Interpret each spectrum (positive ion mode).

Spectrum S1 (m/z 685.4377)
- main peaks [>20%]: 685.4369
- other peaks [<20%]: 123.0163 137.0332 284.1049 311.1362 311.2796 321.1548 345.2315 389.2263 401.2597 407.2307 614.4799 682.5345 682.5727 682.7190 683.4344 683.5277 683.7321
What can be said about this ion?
The ion is C42H63NaO4P+. Another ion of the same compound would help confirm this. Observed at 7.9 min.

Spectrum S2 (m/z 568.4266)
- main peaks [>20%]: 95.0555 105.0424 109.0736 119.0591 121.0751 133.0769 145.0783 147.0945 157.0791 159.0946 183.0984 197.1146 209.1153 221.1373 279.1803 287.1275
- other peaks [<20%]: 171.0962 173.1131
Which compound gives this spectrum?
Unassigned. Observed at 7.1 min.

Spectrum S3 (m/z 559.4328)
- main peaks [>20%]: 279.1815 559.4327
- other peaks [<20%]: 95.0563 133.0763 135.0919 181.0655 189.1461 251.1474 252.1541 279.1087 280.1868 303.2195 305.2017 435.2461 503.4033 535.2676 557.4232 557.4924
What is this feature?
Fragments with one fitting formula: 135.0919 C8H11N2+, 133.0763 C8H9N2+. Observed at 7.2 min.

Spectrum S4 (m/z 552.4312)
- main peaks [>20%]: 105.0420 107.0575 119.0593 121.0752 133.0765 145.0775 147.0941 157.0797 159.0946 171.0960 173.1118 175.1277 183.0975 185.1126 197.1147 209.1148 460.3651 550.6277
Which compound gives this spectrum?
Fragments with one fitting formula: 133.0765 C8H9N2+. Observed at 7.6 min.

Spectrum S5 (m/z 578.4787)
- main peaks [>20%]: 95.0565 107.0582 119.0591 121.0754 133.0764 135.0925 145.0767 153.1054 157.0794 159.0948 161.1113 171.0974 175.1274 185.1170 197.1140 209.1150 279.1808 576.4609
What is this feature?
Fragments with one fitting formula: 133.0764 C8H9N2+. Observed at 7.2 min.

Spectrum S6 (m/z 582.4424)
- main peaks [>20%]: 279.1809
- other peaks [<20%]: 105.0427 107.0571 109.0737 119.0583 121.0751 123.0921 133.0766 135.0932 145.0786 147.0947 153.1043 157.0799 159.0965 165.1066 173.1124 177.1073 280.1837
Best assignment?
Fragments with one fitting formula: 133.0766 C8H9N2+, 123.0921 C7H11N2+. Observed at 7.3 min.

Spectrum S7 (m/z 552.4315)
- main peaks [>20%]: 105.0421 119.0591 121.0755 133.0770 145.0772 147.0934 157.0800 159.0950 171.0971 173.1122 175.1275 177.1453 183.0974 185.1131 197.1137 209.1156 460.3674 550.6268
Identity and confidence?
Fragments with one fitting formula: 121.0755 C7H9N2+. Observed at 7.5 min.

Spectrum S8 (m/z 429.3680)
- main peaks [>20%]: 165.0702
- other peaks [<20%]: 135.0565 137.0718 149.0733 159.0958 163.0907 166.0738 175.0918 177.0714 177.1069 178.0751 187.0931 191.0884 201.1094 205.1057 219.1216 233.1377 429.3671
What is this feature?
Ranked ion formulas (unconfirmed): C24H49N2O4+ 0.12. Fragments with one fitting formula: 165.0702 C13H9+. Observed at 6.8 min.

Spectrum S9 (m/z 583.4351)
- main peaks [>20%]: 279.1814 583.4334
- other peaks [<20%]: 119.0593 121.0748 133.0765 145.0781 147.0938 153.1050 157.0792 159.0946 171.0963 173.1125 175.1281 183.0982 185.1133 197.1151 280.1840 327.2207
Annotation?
Fragments with one fitting formula: 133.0765 C8H9N2+. Observed at 7.0 min.

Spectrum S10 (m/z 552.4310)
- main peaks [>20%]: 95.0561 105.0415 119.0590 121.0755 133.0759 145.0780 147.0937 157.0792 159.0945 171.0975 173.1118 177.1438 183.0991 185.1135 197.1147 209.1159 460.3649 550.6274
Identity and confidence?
Fragments with one fitting formula: 133.0759 C8H9N2+, 121.0755 C7H9N2+. Observed at 7.5 min.

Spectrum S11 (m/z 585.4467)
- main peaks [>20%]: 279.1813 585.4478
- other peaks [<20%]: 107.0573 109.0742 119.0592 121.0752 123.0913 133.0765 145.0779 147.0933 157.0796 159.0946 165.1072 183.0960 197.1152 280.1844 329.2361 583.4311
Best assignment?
Fragments with one fitting formula: 133.0765 C8H9N2+, 123.0913 C7H11N2+. Observed at 7.3 min.

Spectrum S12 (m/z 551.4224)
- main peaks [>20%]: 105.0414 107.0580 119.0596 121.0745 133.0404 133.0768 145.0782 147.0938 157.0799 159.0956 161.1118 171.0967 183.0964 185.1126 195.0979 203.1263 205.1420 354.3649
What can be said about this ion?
No annotation. Observed at 7.7 min.

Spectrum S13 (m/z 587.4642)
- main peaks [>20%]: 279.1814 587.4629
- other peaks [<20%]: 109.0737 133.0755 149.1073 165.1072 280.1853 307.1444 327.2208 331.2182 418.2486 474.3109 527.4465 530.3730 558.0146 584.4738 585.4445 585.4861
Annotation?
Fragments with one fitting formula: 149.1073 C9H13N2+, 133.0755 C8H9N2+. Observed at 7.5 min.

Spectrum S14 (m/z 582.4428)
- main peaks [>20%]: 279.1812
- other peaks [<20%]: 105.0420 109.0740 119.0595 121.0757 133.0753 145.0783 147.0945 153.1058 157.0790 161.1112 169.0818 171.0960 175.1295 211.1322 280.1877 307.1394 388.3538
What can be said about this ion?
Fragments with one fitting formula: 121.0757 C7H9N2+. Observed at 7.4 min.

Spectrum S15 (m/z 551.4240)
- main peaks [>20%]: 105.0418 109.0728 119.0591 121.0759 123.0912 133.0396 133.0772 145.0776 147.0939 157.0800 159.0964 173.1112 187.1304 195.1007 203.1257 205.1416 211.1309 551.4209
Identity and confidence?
Fragments with one fitting formula: 123.0912 C7H11N2+, 121.0759 C7H9N2+. Observed at 7.8 min.

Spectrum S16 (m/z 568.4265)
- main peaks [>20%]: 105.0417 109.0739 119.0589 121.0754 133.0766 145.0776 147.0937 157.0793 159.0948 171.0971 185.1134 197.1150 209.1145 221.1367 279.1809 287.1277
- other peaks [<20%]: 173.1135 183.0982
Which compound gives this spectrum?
Fragments with one fitting formula: 133.0766 C8H9N2+, 121.0754 C7H9N2+. Observed at 7.1 min.

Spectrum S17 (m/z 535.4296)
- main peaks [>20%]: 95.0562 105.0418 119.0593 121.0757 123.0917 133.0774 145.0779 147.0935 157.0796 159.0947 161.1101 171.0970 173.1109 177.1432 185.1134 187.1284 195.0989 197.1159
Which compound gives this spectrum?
Fragments with one fitting formula: 123.0917 C7H11N2+, 121.0757 C7H9N2+. Observed at 7.6 min.

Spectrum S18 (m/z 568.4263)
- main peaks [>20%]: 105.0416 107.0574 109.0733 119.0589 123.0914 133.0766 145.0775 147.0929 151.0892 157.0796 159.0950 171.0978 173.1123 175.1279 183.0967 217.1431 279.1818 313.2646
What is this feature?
Fragments with one fitting formula: 133.0766 C8H9N2+, 123.0914 C7H11N2+. Observed at 7.3 min.

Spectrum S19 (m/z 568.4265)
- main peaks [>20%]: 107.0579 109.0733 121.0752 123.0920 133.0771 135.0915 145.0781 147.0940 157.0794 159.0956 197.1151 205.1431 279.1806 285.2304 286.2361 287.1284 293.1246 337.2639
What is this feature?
Fragments with one fitting formula: 135.0915 C8H11N2+, 123.0920 C7H11N2+. Observed at 7.0 min.

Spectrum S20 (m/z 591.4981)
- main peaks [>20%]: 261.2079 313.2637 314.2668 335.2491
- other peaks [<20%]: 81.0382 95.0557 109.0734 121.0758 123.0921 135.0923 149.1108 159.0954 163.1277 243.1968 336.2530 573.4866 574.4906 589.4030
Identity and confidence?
Neutral losses: H2O to 573.4866. Fragments with one fitting formula: 123.0921 C7H11N2+, 121.0758 C7H9N2+. Observed at 7.1 min.

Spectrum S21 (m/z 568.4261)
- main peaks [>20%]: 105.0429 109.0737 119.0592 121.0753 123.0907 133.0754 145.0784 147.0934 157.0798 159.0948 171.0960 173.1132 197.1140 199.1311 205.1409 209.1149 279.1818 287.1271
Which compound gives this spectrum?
Fragments with one fitting formula: 133.0754 C8H9N2+. Observed at 7.2 min.

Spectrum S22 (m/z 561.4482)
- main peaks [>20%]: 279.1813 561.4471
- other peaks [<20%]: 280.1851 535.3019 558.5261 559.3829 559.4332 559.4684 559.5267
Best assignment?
Ranked ion formulas (unconfirmed): C30H61N2O7+ 0.11. Observed at 7.6 min.

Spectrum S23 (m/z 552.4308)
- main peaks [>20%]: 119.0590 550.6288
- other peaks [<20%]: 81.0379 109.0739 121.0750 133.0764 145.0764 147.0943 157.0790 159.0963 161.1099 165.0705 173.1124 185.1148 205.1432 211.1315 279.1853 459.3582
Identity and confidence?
Fragments with one fitting formula: 165.0705 C13H9+, 145.0764 C9H9N2+, 133.0764 C8H9N2+. Observed at 7.9 min.

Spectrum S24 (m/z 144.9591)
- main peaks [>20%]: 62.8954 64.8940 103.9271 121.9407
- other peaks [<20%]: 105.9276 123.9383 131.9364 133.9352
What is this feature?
Likely inorganic or metal-containing ion. Observed at 7.6 min.

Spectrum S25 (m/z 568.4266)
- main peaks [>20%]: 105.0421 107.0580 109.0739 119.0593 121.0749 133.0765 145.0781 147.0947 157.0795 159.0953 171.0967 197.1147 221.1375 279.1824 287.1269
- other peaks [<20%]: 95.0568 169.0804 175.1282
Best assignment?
Fragments with one fitting formula: 133.0765 C8H9N2+. Observed at 7.1 min.

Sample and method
Species: Lyngbya sp.
Mass spectrometer: impact HD
Setting: Palmyra Atoll
Extract: dichloromethane-methanol (2:1)
Material: cyanobacterial biomass
Latitude and longitude as deposited: 5.89 N, 162.10 W
Project: Moorena bouillonii extracts
